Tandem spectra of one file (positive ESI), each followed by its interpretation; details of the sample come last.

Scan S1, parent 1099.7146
204.087 | 100 C8H14NO5+
572.529 | 47
186.076 | 38 C8H12NO4+
554.516 | 33
573.528 | 24
366.143 | 16 C14H24NO10+
555.521 | 11
126.054 | 6
222.097 | 6
205.089 | 6
Annotation: Ion C54H103N2O20+, likely [M+H]+ of C54H102N2O20; structure open. Retention 8.6 min.

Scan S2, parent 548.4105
376.396 | 100 C26H50N+
377.399 | 36
394.404 | 36 C26H52NO+
548.412 | 18 precursor
137.061 | 12 C8H9O2+
474.374 | 9 C26H53NO4P+
530.401 | 9 C29H57NO5P+
395.412 | 8
95.087 | 6 C7H11+
546.390 | 6
Annotation: Probably LPE O-24:2, C29H58NO6P, as [M+H]+. Retention 8.7 min.

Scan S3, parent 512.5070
512.506 | 100 precursor
256.264 | 99 C16H34NO+
283.265 | 82 C18H35O2+
284.268 | 15
257.269 | 13
274.273 | 11
228.232 | 4
Annotation: The ion is C32H66NO3+. This scan alone may not settle the call. Retention 8.9 min.

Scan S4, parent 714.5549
262.255 | 100 C18H32N+
538.523 | 23 C34H68NO3+
516.481 | 17 C34H62NO2+
263.257 | 15
534.487 | 13
280.265 | 11 C18H34NO+
250.250 | 8
518.487 | 8
517.486 | 8
245.228 | 7 C18H29+
Annotation: A weak lead: HexCer 34:2;O3, C40H75NO9, [M+H]+. Retention 9.3 min.

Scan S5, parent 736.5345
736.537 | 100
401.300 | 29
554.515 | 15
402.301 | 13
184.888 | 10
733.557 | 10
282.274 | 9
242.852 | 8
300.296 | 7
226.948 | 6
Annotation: The ion is C40H75NNaO9+. Another ion of the same compound would help confirm this. Retention 9.3 min.

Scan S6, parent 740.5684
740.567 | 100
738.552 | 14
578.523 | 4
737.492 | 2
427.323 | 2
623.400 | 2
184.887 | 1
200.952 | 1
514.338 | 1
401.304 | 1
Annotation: The ion is C40H79NNaO9+. Another ion of the same compound would help confirm this. Retention 9.3 min.

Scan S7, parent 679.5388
538.523 | 100 C34H68NO3+
539.526 | 55
540.526 | 11
312.291 | 9 C19H38NO2+
677.474 | 8
294.281 | 6 C19H36NO+
520.515 | 6
181.084 | 5
184.889 | 5
521.512 | 4
Annotation: A weak lead: PE-Cer 34:0;O3, C36H75N2O7P, [M+H]+. Retention 9.4 min.

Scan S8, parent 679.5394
538.522 | 100 C34H68NO3+
539.523 | 33
312.294 | 12
520.510 | 9 C34H66NO2+
540.526 | 7
Annotation: A weak lead: PE-Cer 34:0;O3, C36H75N2O7P, [M+H]+. Retention 9.4 min.

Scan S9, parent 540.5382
540.536 | 100 precursor
256.263 | 79 C16H34NO+
311.295 | 75 C20H39O2+
283.266 | 37
257.267 | 26
284.295 | 23 C18H38NO+
282.280 | 20 C18H36NO+
312.299 | 15
274.277 | 9
200.956 | 9
Annotation: The ion is C34H70NO3+. This scan alone may not settle the call. Retention 9.5 min.

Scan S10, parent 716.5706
264.270 | 100 C18H34N+
518.496 | 23 C34H64NO2+
252.270 | 22 C17H34N+
265.273 | 20
536.507 | 14 C34H66NO3+
282.281 | 10 C18H36NO+
519.499 | 9
506.495 | 7 C33H64NO2+
520.508 | 6
537.510 | 5
Annotation: Probably HexCer 34:1;O3, C40H77NO9, as [M+H]+. Retention 9.5 min.

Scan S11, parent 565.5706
282.281 | 100 C18H36NO+
310.312 | 97 C20H40NO+
299.307 | 22 C18H39N2O+
281.295 | 21 C18H37N2+
311.315 | 20
283.282 | 20
327.337 | 17 C20H43N2O+
309.328 | 15 C20H41N2+
565.567 | 12 precursor
328.343 | 7
Annotation: [M+H]+ of C36H72N2O2; probably N-[2-(hexadecanoylamino)ethyl]octadecanamide, CCCCCCCCCCCCCCCCCC(=O)NCCNC(=O)CCCCCCCCCCCCCCC or a near isomer. Likely class: Fatty Acyls. Retention 9.6 min.
Candidates for C36H72N2O2 [M+H]+, with the chance of each: N-[2-(hexadecanoylamino)ethyl]octadecanamide, CCCCCCCCCCCCCCCCCC(=O)NCCNC(=O)CCCCCCCCCCCCCCC (73%) | none of these (27%)

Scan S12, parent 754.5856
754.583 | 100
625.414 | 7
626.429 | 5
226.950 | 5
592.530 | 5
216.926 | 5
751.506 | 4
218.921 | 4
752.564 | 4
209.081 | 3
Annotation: The ion is C41H81NNaO9+. This scan alone may not settle the call. Retention 9.6 min.

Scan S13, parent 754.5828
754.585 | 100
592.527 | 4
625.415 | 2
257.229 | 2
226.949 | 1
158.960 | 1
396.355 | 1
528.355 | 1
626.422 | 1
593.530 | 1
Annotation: The ion is C41H81NNaO9+. This scan alone may not settle the call. Retention 9.7 min.

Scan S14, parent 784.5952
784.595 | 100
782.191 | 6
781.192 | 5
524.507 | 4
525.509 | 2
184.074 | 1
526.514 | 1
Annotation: The ion is C42H83NNaO10+. Another ion of the same compound would help confirm this. Retention 9.8 min.

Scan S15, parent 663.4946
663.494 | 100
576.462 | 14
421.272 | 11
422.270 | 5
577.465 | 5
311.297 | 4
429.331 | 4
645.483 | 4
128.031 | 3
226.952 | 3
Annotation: The ion is C36H68N2NaO7+. This scan alone may not settle the call. Retention 9.8 min.

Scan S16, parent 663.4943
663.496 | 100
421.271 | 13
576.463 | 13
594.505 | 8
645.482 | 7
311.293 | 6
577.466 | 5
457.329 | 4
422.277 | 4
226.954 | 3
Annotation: The ion is C36H68N2NaO7+. This scan alone may not settle the call. Retention 9.9 min.

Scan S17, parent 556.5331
538.521 | 100 C34H68NO3+
284.295 | 65 C18H38NO+
266.285 | 41 C18H36N+
520.510 | 40 C34H66NO2+
539.526 | 36
270.280 | 25 C17H36NO+
553.640 | 24
268.263 | 21
252.269 | 17 C17H34N+
521.513 | 15
Annotation: Probably Cer 34:0;O3, C34H69NO4, as [M+H]+. Retention 10.2 min.

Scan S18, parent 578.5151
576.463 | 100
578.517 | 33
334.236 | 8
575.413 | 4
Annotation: The ion is C34H69NNaO4+. Another ion of the same compound would help confirm this. Retention 10.2 min.

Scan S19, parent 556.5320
282.280 | 100 C18H36NO+
538.522 | 69 C34H68NO3+
264.269 | 68 C18H34N+
300.291 | 67 C18H38NO2+
268.264 | 47 C17H34NO+
256.264 | 26 C16H34NO+
539.530 | 26
520.512 | 22 C34H66NO2+
286.275 | 20 C17H36NO2+
265.270 | 19
Annotation: Probably Cer 34:0;O3, C34H69NO4, as [M+H]+. Retention 10.2 min.

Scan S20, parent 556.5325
264.269 | 100 C18H34N+
282.281 | 56 C18H36NO+
300.291 | 43 C18H38NO2+
538.523 | 37 C34H68NO3+
265.273 | 22
318.301 | 21 C18H40NO3+
252.270 | 21 C17H34N+
539.523 | 18
268.265 | 18 C17H34NO+
256.265 | 15 C16H34NO+
Annotation: A weak lead: Cer 34:0;O3, C34H69NO4, [M+H]+. Retention 10.2 min.

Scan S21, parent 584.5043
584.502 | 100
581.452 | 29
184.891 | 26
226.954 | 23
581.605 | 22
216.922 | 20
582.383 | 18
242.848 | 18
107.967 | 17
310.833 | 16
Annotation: Best ion formula, uncertain: C36H67NNaO3+. Another ion of the same compound would help confirm this. Much of the strong signal is not assigned to this ion. Retention 10.2 min.

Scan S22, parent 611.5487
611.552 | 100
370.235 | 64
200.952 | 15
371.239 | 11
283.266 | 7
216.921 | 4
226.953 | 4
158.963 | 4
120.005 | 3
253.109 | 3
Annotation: Likely inorganic or metal-containing ion. This scan alone may not settle the call. Retention 10.5 min.

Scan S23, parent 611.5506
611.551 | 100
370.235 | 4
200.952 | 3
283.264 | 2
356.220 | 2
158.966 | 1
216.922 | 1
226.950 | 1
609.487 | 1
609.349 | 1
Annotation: Likely inorganic or metal-containing ion. This scan alone may not settle the call. Retention 10.5 min.

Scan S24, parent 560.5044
560.504 | 100 precursor
264.270 | 17 C18H34N+
218.922 | 5
282.280 | 5 C18H36NO+
200.954 | 2
226.951 | 2
123.042 | 2 C5H8NaO2+
558.342 | 2
265.271 | 1
252.278 | 1
Annotation: Probably Cer 34:1;O2, C34H67NO3, as [M+Na]+. Another ion of the same compound would help confirm this. Retention 10.6 min.

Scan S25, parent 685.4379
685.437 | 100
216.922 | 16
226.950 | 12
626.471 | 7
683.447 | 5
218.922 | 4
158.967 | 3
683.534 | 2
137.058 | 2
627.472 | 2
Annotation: Best ion formula, uncertain: C42H63NaO4P+. Another ion of the same compound would help confirm this. Retention 10.8 min.

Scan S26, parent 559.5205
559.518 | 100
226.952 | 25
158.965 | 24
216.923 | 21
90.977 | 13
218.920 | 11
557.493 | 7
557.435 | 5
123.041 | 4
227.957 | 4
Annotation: Likely inorganic or metal-containing ion. Retention 10.8 min.

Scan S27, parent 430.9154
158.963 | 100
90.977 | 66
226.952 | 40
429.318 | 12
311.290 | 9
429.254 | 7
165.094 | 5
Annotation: Probably not a sample metabolite as such: salt cluster ion, C6H6O12Na7+. Retention 10.8 min.

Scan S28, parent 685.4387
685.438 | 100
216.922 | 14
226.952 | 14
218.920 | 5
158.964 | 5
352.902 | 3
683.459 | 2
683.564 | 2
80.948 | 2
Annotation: The ion is C42H63NaO4P+. Another ion of the same compound would help confirm this. Retention 10.8 min.

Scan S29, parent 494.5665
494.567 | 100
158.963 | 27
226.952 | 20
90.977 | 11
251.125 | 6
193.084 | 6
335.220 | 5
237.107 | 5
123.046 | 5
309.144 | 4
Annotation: Likely inorganic or metal-containing ion. This scan alone may not settle the call. Retention 10.8 min.

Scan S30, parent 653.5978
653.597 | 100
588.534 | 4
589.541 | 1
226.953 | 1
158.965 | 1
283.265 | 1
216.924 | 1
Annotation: Likely inorganic or metal-containing ion. Retention 11.3 min.

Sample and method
Organism: Mus musculus
Mass spectrometer: maXis
Study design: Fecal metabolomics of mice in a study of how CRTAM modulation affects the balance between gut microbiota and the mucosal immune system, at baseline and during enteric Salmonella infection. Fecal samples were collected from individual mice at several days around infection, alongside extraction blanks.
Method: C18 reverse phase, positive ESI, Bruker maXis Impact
Time: day 15
Treatment: Salmonella infection
Material: feces
Extract: 50% methanol
Sex: male
Health: unhealthy (Salmonella infected)
Title: SEED - Mouse Fecal Samples
Accession: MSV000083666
